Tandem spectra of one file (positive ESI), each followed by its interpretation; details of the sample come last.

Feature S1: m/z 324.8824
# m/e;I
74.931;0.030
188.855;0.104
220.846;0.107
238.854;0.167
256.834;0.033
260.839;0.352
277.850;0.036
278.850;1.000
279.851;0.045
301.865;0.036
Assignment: Likely inorganic or metal-containing ion. (p = 0.80). RT = 377 s

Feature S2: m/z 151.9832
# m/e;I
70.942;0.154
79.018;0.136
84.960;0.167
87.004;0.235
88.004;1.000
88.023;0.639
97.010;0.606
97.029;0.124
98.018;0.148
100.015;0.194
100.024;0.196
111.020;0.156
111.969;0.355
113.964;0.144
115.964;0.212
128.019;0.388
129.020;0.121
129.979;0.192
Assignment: Unknown. RT = 385 s

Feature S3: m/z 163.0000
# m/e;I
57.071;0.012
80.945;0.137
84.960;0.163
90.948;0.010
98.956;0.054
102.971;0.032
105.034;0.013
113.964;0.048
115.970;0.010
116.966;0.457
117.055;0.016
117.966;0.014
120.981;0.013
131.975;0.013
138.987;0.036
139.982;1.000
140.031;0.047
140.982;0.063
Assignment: Likely inorganic or metal-containing ion. (p = 0.80). RT = 429 s

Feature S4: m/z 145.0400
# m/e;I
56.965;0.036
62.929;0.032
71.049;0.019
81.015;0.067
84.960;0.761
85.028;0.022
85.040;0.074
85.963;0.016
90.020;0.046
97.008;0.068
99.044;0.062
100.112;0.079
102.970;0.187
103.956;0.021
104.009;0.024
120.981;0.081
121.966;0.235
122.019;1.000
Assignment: Unknown. RT = 442 s

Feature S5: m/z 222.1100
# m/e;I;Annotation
58.066;0.399;C3H8N+
72.016;0.069;
73.029;0.189;C3H5O2+
98.057;0.075;
111.968;0.108;
119.049;0.332;C8H7O+
127.113;0.071;
135.044;0.085;C8H7O2+ (loss of C4H9NO)
163.039;0.315;C9H7O3+ (loss of C3H9N)
163.076;0.177;C10H11O2+ (loss of C2H5NO)
178.123;0.367;C11H16NO+ (loss of CO2)
199.996;0.140;
216.773;0.101;
222.113;1.000;C12H16NO3+ (precursor)
Assignment: Likely formula C12H15NO3 ([M+H]+, ion C12H16NO3+). (p = 0.86). RT = 474 s

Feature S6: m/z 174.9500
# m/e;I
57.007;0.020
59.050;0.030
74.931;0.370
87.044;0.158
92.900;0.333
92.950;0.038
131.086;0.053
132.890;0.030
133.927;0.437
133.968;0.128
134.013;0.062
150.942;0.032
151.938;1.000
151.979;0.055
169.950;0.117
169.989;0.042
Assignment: Likely inorganic or metal-containing ion. (p = 0.80). RT = 481 s

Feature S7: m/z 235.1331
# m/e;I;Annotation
57.071;0.189;C4H9+
65.969;0.074;
151.077;0.109;C9H11O2+ (loss of C5H8O)
151.155;0.096;
179.108;0.144;C11H15O2+ (loss of C3H4O)
235.134;1.000;C14H19O3+ (precursor)
Assignment: Best ion formula, uncertain: C14H19O3+. (p = 0.53). RT = 506 s.
Chance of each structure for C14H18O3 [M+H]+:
(4-propanoylphenyl) 2,2-dimethylpropanoate, CCC(=O)c1ccc(OC(=O)C(C)(C)C)cc1: 17%
none of these: 83%

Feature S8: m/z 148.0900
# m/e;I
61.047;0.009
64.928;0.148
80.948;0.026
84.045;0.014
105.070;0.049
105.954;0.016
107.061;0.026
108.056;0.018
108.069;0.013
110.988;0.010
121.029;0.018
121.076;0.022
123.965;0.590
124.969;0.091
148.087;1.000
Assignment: Likely inorganic or metal-containing ion. (p = 0.80). RT = 557 s

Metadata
Instrument: Q Exactive
Study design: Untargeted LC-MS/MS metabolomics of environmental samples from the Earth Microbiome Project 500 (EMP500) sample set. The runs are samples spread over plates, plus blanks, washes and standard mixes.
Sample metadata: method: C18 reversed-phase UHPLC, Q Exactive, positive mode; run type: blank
Project: EMP 500 Metabolomics
Tags: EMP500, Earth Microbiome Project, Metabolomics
